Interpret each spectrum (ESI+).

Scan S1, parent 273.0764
96.0949	757
119.0505	1186
123.0458	961
131.0819	807
133.0674	706
143.0881	767
147.0452	1881
153.0182	10000 C7H5O4+
154.0226	1963
162.9784	767
200.0902	889
220.1336	777
222.0226	695
273.0724	900 precursor
Assignment: [M+H]+ of C15H12O5; a weak lead is naringenin, O=C1CC(c2ccc(O)cc2)Oc2cc(O)cc(O)c21 or something close to it. It comes off at 4.7 min.
Possible structures for C15H12O5 [M+H]+ (probability): naringenin, O=C1CC(c2ccc(O)cc2)Oc2cc(O)cc(O)c21 (0.11) | Naringenin chalcone, O=C(C=Cc1ccc(O)cc1)c1c(O)cc(O)cc1O (0.03) | not listed (0.86)

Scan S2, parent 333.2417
91.0546	5220 C7H7+
95.0856	5112 C7H11+
105.0701	5176 C8H9+
107.0854	6821 C8H11+
121.1009	4990 C9H13+
131.0853	5156 C10H11+
133.0979	3618
147.1180	5195
149.1338	6299
159.1164	4636 C12H15+
161.1313	7026 C12H17+
175.1498	4387
185.1307	3660 C14H17+
333.2393	10000 precursor
Assignment: Likely formula C21H32O3 ([M+H]+, ion C21H33O3+). Likely class: Steroids and steroid derivatives. It comes off at 4.8 min.
Possible structures for C21H32O3 [M+H]+ (probability): CC12CCC3C(CCC4CC(O)CCC43C)C1CC=C2C(=O)CO (in silico) (0.10) | Alfaxalone, CC(=O)C1CCC2C3CCC4CC(O)CCC4(C)C3C(=O)CC12C (0.07) | CC(=O)C1=CC(O)C2C3CCC4CC(O)CCC4(C)C3CCC12C (0.06) | CC(=O)C1CC2C3CCC4CC(O)CCC4(C)C3CCC2(C)C1=O (0.04) | CC(=O)C12OC1CC1C3CCC4CC(O)CCC4(C)C3CCC12C (0.03) | not listed (0.70)

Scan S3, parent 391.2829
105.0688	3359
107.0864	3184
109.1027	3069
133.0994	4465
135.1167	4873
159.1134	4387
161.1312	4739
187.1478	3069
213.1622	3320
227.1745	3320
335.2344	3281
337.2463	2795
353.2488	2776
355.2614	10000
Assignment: [M+H-H2O]+ of C24H40O5; a weak lead is cholic acid, CC(CCC(=O)O)C1CCC2C3C(O)CC4CC(O)CCC4(C)C3CC(O)C12C or something close to it. It comes off at 4.9 min.

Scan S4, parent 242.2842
81.0819	691
84.9601	672
91.0526	757
100.1130	3879 C6H14N+
107.0843	918
110.9766	719
130.1575	1741 C8H20N+
142.1586	10000 C9H20N+
143.1629	1486
184.2055	3301 C12H26N+
186.2224	4209 C12H28N+
187.0526	653
206.1166	662
242.2840	5649 precursor
Assignment: Likely Tetrabutylammonium, CCCC[N+](CCCC)(CCCC)CCCC (C16H36N, [M]+). Likely class: Organonitrogen compounds. It comes off at 5.1 min.
Possible structures for C16H36N [M]+ (probability): Tetrabutylammonium, CCCC[N+](CCCC)(CCCC)CCCC (0.90) | not listed (0.10)

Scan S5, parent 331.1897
131.0500	2053 C9H7O+
143.0845	2590 C11H11+
144.0880	2053
145.0668	3545
159.0808	10000 C11H11O+
160.0854	2239
185.0953	3513 C13H13O+
197.0974	2173
203.1058	5894 C13H15O2+
239.1444	3271 C17H19O+
252.1517	2952
267.1755	3513 C19H23O+
285.1525	2119
313.1768	4819 C20H25O3+
Assignment: [M+H]+ of C20H26O4; a weak lead is 15-Hydroxy-7-oxodehydroabietic acid, CC(C)(O)c1ccc2c(c1)C(=O)CC1C(C)(C(=O)O)CCCC21C or something close to it. Likely class: Prenol lipids. It comes off at 5.2 min.
Possible structures for C20H26O4 [M+H]+ (probability): 15-Hydroxy-7-oxodehydroabietic acid, CC(C)(O)c1ccc2c(c1)C(=O)CC1C(C)(C(=O)O)CCCC21C (0.43) | CC(CO)c1ccc2c(c1)C(=O)CC1C(C)(C(=O)O)CCCC21C (in silico) (0.03) | not listed (0.54)

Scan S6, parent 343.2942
95.0912	436
129.0728	330
131.0887	330
165.1620	416 C12H21+
167.0428	305
183.1755	1411
204.0126	300
210.9600	310
220.9129	310
221.0341	310
240.2316	10000 C15H30NO+
241.2357	2147
247.1253	325
301.1192	360
Assignment: Best ion formula, uncertain: C19H39N2O3+. Likely class: Carboxylic acids and derivatives. It comes off at 5.4 min.

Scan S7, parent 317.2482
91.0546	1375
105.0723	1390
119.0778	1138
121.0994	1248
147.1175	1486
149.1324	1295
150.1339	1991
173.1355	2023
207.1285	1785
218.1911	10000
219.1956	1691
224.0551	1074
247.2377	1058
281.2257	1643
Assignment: Ion formula C21H33O2+; adduct and structure open. A better scan would help confirm this. Some main peaks are unassigned, so the spectrum may be mixed. It comes off at 5.6 min.

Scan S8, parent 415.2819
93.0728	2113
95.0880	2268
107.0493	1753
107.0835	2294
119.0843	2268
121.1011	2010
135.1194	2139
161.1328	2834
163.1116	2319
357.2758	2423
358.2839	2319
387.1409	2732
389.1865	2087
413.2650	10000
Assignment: Best ion formula, uncertain: C24H40NaO4+. A better scan would help confirm this. It comes off at 5.7 min.

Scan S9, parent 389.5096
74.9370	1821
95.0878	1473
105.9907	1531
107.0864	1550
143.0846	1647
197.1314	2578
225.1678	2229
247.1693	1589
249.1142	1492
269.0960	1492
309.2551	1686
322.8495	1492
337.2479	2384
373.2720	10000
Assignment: Small ions: 107.0864 C8H11+. It comes off at 5.9 min.

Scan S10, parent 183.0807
77.0398	2328
84.9601	673
97.9671	991
97.9888	566
101.0630	690
101.9480	2389
105.0338	10000 C7H5O+
106.0358	956
107.0370	558
108.0514	584
109.9965	575
112.9520	566
116.9710	726
169.0014	637
Assignment: Tentatively Benzophenone, O=C(c1ccccc1)c1ccccc1 (C13H10O, [M+H]+). Likely class: Benzene and substituted derivatives. It comes off at 5.9 min.
Possible structures for C13H10O [M+H]+ (probability): Benzophenone, O=C(c1ccccc1)c1ccccc1 (0.58) | not listed (0.42)

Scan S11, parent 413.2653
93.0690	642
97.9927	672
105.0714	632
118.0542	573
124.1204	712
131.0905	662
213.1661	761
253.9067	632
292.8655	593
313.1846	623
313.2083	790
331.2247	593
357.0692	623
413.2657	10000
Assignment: Best ion formula, uncertain: C24H38NaO4+. A better scan would help confirm this. It comes off at 6.0 min.

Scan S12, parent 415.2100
91.0546	1912 C7H7+
107.0844	2632 C8H11+
115.0579	836
117.0699	1075 C9H9+
119.0851	10000 C9H11+
120.0900	1182
133.0663	658
135.0823	1698
178.1368	729
187.1152	800
201.1621	631 C15H21+
236.0390	640
355.2558	773
413.2613	622
Assignment: Best ion formula, uncertain: C24H31O6+. It comes off at 6.1 min.
Possible structures (probability): COCC(Cc1ccc(OC)c(OC)c1)C(COC)Cc1cc(OC)c2c(c1)OCO2 as [M+H-H2O]+ (0.16) | CCc1ccc(C2OC3COC(c4ccc(CC)cc4)OC3C(C(O)CO)O2)cc1 as [M+H]+ (0.06) | not listed (0.78)

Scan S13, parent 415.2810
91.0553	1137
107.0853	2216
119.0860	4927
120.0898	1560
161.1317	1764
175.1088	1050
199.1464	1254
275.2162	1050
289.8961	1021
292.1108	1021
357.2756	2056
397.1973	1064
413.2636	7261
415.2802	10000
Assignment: Best ion formula, uncertain: C24H40NaO4+. It comes off at 6.3 min.

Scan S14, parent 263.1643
84.0445	283
85.0663	368
91.0555	391
93.0719	654
97.0719	266
105.0707	398
107.0494	256
116.0693	250
119.0874	421
121.1009	1025 C9H13+
127.0817	243
149.0963	10000 C10H13O+
150.0993	1177
197.0506	279
Assignment: Likely formula C16H22O3 ([M+H]+, ion C16H23O3+). It comes off at 6.4 min.

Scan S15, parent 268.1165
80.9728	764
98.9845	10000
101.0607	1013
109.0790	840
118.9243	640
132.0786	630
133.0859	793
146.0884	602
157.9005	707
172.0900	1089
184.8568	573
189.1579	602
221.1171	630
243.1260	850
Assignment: Small ions: 101.0607 C5H9O2+. It comes off at 6.6 min.

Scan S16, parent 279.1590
121.0292	1126 C7H5O2+
149.0236	10000 C8H5O3+
150.0262	1388
Assignment: Likely formula C16H22O4 ([M+H]+, ion C16H23O4+). Likely class: Benzene and substituted derivatives. It comes off at 7.3 min.
Possible structures for C16H22O4 [M+H]+ (probability): Octyl hydrogen phthalate, CCCCCCCCOC(=O)c1ccccc1C(=O)O (0.31) | Dibutyl phthalate, CCCCOC(=O)c1ccccc1C(=O)OCCCC (0.07) | Diisobutyl phthalate, CC(C)COC(=O)c1ccccc1C(=O)OCC(C)C (0.06) | Butyl isobutyl phthalate, CCCCOC(=O)c1ccccc1C(=O)OCC(C)C (0.04) | not listed (0.52)

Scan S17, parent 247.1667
94.0633	729
107.0599	1709 C6H7N2+
124.0867	10000 C6H10N3+
125.0911	1310
139.1206	695
148.0858	4180 C8H10N3+
164.0755	786
165.1167	1628
176.1065	684
183.1173	831
189.1104	923
191.0465	718
201.1181	775
243.8705	706
Assignment: Best ion formula, uncertain: C12H19N6+. A better scan would help confirm this. It comes off at 8.1 min.

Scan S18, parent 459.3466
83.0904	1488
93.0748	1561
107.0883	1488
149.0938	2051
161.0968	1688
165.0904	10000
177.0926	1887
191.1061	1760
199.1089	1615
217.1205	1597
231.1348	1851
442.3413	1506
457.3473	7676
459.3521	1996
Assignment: Best ion formula, uncertain: C29H47O4+. It comes off at 8.4 min.

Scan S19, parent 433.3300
103.0556	588
129.0730	652
137.0603	9590 C8H9O2+
138.0597	922
149.0955	673 C10H13O+
163.0757	2708 C10H11O2+
177.0907	10000 C11H13O2+
178.0957	1326
186.9197	567
191.1082	3806
192.1078	645
205.1219	992 C13H17O2+
280.0630	532
415.3228	950 C27H43O3+
Assignment: [M+H]+ of C27H44O4; a weak lead is Cc1cc(O)cc2c1OC(C)(CCCC(C)CCCC(C)CCCC(C)C(=O)O)CC2 or something close to it. Likely class: Prenol lipids. It comes off at 8.5 min.
Possible structures for C27H44O4 [M+H]+ (probability): Cc1cc(O)cc2c1OC(C)(CCCC(C)CCCC(C)CCCC(C)C(=O)O)CC2 (0.65) | not listed (0.35)

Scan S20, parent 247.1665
119.0610	716 C7H7N2+
122.0823	831
124.0868	10000 C6H10N3+
124.1161	818
125.0868	2391
145.1049	716
148.0864	3350 C8H10N3+
164.0960	729
165.1094	2532
185.1381	742
186.0997	742
190.1126	716
229.1142	742
230.1235	716
Assignment: Ion formula C12H19N6+; adduct and structure open. A better scan would help confirm this. It comes off at 8.6 min.

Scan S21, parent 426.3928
93.0708	1174 C7H9+
109.0875	836
112.9628	836
121.1014	806 C9H13+
138.1288	6157
139.1303	1453
166.1221	2488 C10H16NO+
240.2684	2935 C16H34N+
242.2829	10000 C16H36N+
243.2856	2546
380.3852	1483 C25H50NO+
381.3846	1592
385.2398	1045
408.3838	1323 C26H50NO2+
Assignment: Best ion formula, uncertain: C26H52NO3+. It comes off at 9.0 min.

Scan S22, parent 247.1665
83.0705	563
87.0475	524
101.0565	547
107.0592	1860 C6H7N2+
107.9669	493
113.0431	469
122.0890	579
123.9037	469
124.0880	10000 C6H10N3+
125.0897	2377
148.0876	2408 C8H10N3+
160.0943	524
171.0575	524
214.1022	477
Assignment: Ion formula C12H19N6+; adduct and structure open. A better scan would help confirm this. It comes off at 9.1 min.

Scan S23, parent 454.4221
93.0691	768 C7H9+
121.1005	1215 C9H13+
138.1268	8833 C9H16N+
166.1228	4697 C10H16NO+
167.1274	750
184.1326	4036 C10H18NO2+
268.2982	2588 C18H38N+
270.3145	10000 C18H40N+
271.3156	2639
301.1379	793
408.4175	3521 C27H54NO+
409.4200	831
436.4087	2676
438.4151	756
Assignment: [M+H]+ of C28H55NO3; a weak lead is 10-(octadecylamino)-10-oxodecanoic acid, CCCCCCCCCCCCCCCCCCNC(=O)CCCCCCCCC(=O)O or something close to it. Likely class: Fatty Acyls. It comes off at 9.6 min.
Possible structures for C28H55NO3 [M+H]+ (probability): 10-(octadecylamino)-10-oxodecanoic acid, CCCCCCCCCCCCCCCCCCNC(=O)CCCCCCCCC(=O)O (0.66) | not listed (0.34)

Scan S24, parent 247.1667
95.0901	561
103.0577	537
107.0625	862
108.0640	728
117.0779	688
124.0879	10000 C6H10N3+
125.0903	537
131.0957	474
148.0896	1858
165.1108	1194
186.1106	490
189.1146	1501 C10H13N4+
228.1283	537
245.1361	466
Assignment: Ion formula C12H19N6+; adduct and structure open. A better scan would help confirm this. It comes off at 9.7 min.

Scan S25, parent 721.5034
117.0973	1514
190.9080	1470
273.1362	1382
439.2072	2214
493.2719	1514
495.2664	4146 C30H40O4P+
496.2714	3948
551.3239	10000 C34H48O4P+
552.3256	4277
607.3918	9209 C38H56O4P+
608.3925	3882
663.4548	4517 C42H64O4P+
664.4525	4080 C41H63NO4P+
685.4355	3135
Assignment: Best ion formula, uncertain: C44H70N2O4P+. Another ion of the same compound would help confirm this. It comes off at 9.7 min.

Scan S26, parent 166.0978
79.0575	1086
83.0607	1688 C4H7N2+
93.0614	1122
94.0692	933
107.0597	1405 C6H7N2+
108.0557	1346 C5H6N3+
109.0375	1216
111.0815	933 C7H11O+
124.0868	10000 C6H10N3+
125.0812	1322
125.0963	909
133.0859	862
134.1007	850
148.0860	873 C8H10N3+
Assignment: Likely formula C8H11N3O ([M+H]+, ion C8H12N3O+). It comes off at 10.0 min.
Possible structures for C8H11N3O [M+H]+ (probability): CC(=O)Nc1c(N)cccc1N (in silico) (0.05) | CC(=O)Nc1ccc(C)c(N)n1 (in silico) (0.04) | CC(=O)Nc1cc(C)cc(N)n1 (in silico) (0.03) | not listed (0.88)

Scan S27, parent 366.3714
88.0757	1194 C4H10NO+
89.0773	667
114.0918	587 C6H12NO+
166.9832	717
199.0625	597
199.9665	1930
210.1871	577
236.1827	587
284.2938	10000 C18H38NO+
285.2965	2488
305.1870	587
309.0089	647
324.3255	627 C21H42NO+
366.3728	3611 precursor
Assignment: Best ion formula, uncertain: C24H48NO+. It comes off at 10.1 min.

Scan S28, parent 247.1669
83.0604	1254 C4H7N2+
86.0633	1403
107.0590	1501 C6H7N2+
124.0867	10000 C6H10N3+
125.0882	1337
137.0717	1238
147.0922	1056 C9H11N2+
148.0844	3367
149.0873	1519
151.1270	1139
159.0915	1023 C10H11N2+
165.1144	2261 C8H13N4+
206.0950	1238
230.1716	1254
Assignment: Ion formula C12H19N6+; adduct and structure open. A better scan would help confirm this. It comes off at 10.2 min.

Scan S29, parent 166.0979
83.0636	1890
107.0598	1266 C6H7N2+
115.0557	633
121.0601	682
122.0838	554
123.0951	821
124.0868	10000 C6H10N3+
125.0856	663
127.0525	653
132.0686	999
133.0491	861
136.1027	564
150.1167	742
164.1143	1246
Assignment: Likely formula C8H11N3O ([M+H]+, ion C8H12N3O+). A better scan would help confirm this. It comes off at 10.5 min.

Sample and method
Organisms in the study include: Homo sapiens, Rattus norvegicus
Acquired on: maXis
Preparation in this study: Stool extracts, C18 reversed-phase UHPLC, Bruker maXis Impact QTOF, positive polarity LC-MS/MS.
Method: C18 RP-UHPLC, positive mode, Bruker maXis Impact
Material: stool
Study: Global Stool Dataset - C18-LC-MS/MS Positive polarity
